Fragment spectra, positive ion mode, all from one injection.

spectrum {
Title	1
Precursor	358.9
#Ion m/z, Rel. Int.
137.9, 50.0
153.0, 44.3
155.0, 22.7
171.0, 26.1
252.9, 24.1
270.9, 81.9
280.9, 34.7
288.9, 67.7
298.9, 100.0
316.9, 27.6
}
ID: Likely inorganic or metal-containing ion. This scan alone may not settle the call. Retention 374 s.

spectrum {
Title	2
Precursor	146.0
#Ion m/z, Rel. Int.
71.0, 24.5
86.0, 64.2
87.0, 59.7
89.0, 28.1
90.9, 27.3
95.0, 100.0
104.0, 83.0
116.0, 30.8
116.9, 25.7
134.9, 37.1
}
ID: Likely inorganic or metal-containing ion. This scan alone may not settle the call. Retention 122 s.

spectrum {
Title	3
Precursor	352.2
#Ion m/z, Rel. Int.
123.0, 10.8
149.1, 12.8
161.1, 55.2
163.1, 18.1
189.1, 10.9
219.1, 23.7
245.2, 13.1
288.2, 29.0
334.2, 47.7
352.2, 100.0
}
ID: Tentative composition C19H30NO5+. Retention 143 s.

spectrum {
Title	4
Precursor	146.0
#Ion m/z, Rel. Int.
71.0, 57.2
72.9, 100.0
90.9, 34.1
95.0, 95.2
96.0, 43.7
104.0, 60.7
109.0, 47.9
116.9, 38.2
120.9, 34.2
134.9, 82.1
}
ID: Likely inorganic or metal-containing ion. This scan alone may not settle the call. Retention 168 s.

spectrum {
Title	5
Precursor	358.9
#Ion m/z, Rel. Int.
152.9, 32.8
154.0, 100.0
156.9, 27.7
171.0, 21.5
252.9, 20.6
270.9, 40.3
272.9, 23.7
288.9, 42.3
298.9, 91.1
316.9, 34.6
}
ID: Likely inorganic or metal-containing ion. This scan alone may not settle the call. Retention 386 s.

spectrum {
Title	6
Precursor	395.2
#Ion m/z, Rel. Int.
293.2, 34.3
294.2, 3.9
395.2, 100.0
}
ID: C23H32NaO4+; most likely C23H32O4 as [M+Na]+. No structure assigned. This ion alone may not settle the call. Retention 251 s.

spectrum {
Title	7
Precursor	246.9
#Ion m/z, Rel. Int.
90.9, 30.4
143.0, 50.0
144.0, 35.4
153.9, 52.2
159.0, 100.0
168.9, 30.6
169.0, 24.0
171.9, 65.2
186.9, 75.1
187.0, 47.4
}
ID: Likely inorganic or metal-containing ion. This scan alone may not settle the call. Retention 141 s.

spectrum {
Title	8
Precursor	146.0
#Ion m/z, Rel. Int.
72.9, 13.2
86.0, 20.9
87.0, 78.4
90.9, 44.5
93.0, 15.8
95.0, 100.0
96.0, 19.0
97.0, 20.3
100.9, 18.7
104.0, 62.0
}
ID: Likely inorganic or metal-containing ion. This scan alone may not settle the call. Retention 244 s.

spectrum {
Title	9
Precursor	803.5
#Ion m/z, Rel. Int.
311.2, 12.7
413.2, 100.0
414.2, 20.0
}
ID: Tentatively Mevastatin, CCC(C)C(=O)OC1CCC=C2C=CC(C)C(CCC3CC(O)CC(=O)O3)C21 or a related isomer (C23H34O5, [2M+Na]+). This ion alone may not settle the call. Retention 227 s.

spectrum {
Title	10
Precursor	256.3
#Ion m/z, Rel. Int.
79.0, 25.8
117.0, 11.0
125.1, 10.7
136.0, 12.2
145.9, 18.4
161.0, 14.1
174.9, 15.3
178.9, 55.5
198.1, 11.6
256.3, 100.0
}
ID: Tentative composition C16H34NO+. This scan alone may not settle the call. Retention 301 s.

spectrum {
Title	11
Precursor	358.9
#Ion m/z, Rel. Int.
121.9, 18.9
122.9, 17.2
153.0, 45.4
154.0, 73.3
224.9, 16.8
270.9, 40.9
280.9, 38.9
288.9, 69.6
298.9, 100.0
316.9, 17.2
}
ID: Likely inorganic or metal-containing ion. This scan alone may not settle the call. Retention 409 s.

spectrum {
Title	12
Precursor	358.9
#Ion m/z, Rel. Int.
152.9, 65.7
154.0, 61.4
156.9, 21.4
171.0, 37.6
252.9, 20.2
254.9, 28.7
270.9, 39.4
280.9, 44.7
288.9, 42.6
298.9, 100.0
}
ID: Likely inorganic or metal-containing ion. This scan alone may not settle the call. Retention 354 s.

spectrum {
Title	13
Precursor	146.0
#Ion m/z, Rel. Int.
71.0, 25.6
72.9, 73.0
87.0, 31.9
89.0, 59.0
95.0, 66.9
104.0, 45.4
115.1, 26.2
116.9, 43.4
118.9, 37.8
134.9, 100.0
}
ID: Likely inorganic or metal-containing ion. This scan alone may not settle the call. Retention 153 s.

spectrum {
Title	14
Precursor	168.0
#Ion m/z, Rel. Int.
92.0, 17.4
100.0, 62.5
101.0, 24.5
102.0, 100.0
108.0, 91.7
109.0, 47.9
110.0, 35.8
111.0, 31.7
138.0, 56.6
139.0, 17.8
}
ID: Likely magnesium adduct ion: MgC5H8N2OS+. Retention 205 s.

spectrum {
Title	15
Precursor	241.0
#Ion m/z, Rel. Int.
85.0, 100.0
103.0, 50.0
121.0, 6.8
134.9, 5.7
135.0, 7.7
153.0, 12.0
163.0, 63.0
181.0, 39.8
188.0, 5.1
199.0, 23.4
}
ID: Likely inorganic or metal-containing ion. Retention 139 s.

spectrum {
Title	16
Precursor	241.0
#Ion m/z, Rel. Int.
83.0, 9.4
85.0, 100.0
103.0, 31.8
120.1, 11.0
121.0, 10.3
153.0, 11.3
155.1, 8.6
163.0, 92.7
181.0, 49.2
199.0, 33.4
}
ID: Likely inorganic or metal-containing ion. Retention 173 s.

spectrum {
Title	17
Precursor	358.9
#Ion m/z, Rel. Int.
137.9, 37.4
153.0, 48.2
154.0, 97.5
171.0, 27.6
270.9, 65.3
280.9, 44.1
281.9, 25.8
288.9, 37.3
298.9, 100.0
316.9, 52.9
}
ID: Likely inorganic or metal-containing ion. This scan alone may not settle the call. Retention 388 s.

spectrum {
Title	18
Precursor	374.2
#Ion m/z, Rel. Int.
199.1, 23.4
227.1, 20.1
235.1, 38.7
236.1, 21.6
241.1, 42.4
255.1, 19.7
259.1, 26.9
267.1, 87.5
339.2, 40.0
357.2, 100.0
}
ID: Tentative composition C21H28NO5+. Retention 207 s.

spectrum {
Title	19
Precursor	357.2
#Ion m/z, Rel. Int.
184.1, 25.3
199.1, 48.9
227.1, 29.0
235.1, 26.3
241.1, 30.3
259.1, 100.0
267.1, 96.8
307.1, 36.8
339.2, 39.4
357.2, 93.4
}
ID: C21H25O5+; most likely C21H24O5 as [M+H]+. No structure assigned. Retention 206 s.
Possible structures for C21H24O5 [M+H]+ (probability): Myricanone, COc1c2cc(c(O)c1OC)CCCCC(=O)CCc1ccc(O)c-2c1, p=33%; not listed, p=67%

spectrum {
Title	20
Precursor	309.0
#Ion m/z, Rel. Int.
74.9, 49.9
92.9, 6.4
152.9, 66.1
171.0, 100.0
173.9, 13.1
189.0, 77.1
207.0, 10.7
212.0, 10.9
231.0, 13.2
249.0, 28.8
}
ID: Likely inorganic or metal-containing ion. Retention 220 s.

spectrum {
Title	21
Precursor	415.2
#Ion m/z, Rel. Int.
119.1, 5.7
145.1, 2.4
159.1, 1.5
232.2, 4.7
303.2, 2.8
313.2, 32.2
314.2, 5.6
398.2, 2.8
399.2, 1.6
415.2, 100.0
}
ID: Tentative composition C23H36NaO5+. Retention 240 s.
Possible structures for C23H36O5 [M+Na]+ (probability): CCC(C)C(=O)OC1CCCC2C=CC(C)C(CCC3CC(O)CC(=O)O3)C21, p=16%; not listed, p=84%

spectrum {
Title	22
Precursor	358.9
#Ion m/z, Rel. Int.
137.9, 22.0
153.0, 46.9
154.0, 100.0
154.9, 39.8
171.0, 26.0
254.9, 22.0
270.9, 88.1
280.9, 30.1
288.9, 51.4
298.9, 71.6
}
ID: Likely inorganic or metal-containing ion. This scan alone may not settle the call. Retention 353 s.

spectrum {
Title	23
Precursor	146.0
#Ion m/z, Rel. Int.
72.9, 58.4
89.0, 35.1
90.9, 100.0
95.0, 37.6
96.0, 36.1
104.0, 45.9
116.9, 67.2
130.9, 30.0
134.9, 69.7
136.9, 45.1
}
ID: Likely inorganic or metal-containing ion. This scan alone may not settle the call. Retention 155 s.

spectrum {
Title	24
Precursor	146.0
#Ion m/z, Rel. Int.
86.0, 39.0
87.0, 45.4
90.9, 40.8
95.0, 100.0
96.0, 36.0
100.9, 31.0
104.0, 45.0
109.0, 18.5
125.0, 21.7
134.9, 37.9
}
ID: Likely inorganic or metal-containing ion. This scan alone may not settle the call. Retention 185 s.

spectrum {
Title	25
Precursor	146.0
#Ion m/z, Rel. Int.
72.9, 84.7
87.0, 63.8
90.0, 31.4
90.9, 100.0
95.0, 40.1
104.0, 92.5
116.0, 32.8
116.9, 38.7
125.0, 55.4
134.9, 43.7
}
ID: Likely inorganic or metal-containing ion. This scan alone may not settle the call. Retention 169 s.

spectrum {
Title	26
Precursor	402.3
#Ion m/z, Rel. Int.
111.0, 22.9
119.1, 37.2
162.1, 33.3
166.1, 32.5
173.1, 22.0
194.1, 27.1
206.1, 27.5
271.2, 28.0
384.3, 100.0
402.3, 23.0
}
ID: Tentative composition C24H36NO4+. Retention 218 s.

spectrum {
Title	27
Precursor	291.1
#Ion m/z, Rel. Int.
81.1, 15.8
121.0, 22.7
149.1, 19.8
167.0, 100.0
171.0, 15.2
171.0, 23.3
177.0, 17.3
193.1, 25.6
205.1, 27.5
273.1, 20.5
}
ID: Tentative composition C16H19O5+. Retention 170 s.

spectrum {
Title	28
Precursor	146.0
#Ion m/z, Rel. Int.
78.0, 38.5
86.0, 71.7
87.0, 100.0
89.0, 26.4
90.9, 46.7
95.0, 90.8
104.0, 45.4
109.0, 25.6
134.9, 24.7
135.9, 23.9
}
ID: Likely inorganic or metal-containing ion. This scan alone may not settle the call. Retention 184 s.

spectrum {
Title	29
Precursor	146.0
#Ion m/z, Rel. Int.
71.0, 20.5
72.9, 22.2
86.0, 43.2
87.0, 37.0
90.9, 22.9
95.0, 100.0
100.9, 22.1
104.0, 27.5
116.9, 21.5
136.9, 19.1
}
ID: Likely inorganic or metal-containing ion. This scan alone may not settle the call. Retention 125 s.

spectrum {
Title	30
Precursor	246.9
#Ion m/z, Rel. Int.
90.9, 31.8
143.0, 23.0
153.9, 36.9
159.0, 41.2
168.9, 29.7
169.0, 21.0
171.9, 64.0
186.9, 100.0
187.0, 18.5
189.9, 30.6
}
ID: Likely inorganic or metal-containing ion. This scan alone may not settle the call. Retention 210 s.

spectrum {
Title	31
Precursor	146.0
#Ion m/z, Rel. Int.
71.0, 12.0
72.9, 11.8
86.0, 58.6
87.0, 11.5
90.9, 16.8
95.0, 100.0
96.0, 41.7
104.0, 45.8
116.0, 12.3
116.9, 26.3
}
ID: Likely inorganic or metal-containing ion. This scan alone may not settle the call. Retention 231 s.

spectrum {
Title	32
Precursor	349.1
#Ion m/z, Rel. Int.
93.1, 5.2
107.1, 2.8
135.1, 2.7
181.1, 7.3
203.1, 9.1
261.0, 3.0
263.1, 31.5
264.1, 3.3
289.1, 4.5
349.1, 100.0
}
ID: Tentatively CC=CC(=O)OC1C=CC(O)C(OC(C)=O)CCC(=O)OC1C or a related isomer (C16H22O7, [M+Na]+). Retention 183 s.
Possible structures for C16H22O7 [M+Na]+ (probability): CC=CC(=O)OC1C=CC(O)C(OC(C)=O)CCC(=O)OC1C, p=47%; CC=CC(=O)OC(C=CC(OC(C)=O)C1CCC(=O)O1)C(C)O, p=10%; Cremenolide, CC=CC(=O)OC1C=CC(C)OC(=O)CCC(OC(C)=O)C1O, p=9%; CC=CC(=O)OC1C=CC(OC(C)=O)C(O)CCC(=O)OC1C, p=4%; not listed, p=30%

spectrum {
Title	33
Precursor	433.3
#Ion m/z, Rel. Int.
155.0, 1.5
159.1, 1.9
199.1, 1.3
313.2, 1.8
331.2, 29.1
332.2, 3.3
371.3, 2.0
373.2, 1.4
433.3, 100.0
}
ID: C23H38NaO6+; most likely C23H38O6 as [M+Na]+. No structure assigned. Retention 226 s.
Possible structures for C23H38O6 [M+Na]+ (probability): CCC(C)C(=O)OC1CC(C)CC2C=CCC(CCC(O)CC(O)CC(=O)O)C21, p=15%; CCC(C)C(=O)OC1CCC=C2C=CC(C)C(CCC(O)CC(O)CCOO)C21, p=12%; not listed, p=73%

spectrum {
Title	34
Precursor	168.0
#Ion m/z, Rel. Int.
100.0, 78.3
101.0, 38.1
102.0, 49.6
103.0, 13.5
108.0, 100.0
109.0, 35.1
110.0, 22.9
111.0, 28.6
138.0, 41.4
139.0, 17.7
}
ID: Likely magnesium adduct ion: MgC5H8N2OS+. Retention 119 s.

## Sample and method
MS platform: Maxis II HD Bruker q-TOF
Preparation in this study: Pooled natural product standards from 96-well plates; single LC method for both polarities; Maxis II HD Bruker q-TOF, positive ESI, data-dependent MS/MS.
Run type: standard
Project: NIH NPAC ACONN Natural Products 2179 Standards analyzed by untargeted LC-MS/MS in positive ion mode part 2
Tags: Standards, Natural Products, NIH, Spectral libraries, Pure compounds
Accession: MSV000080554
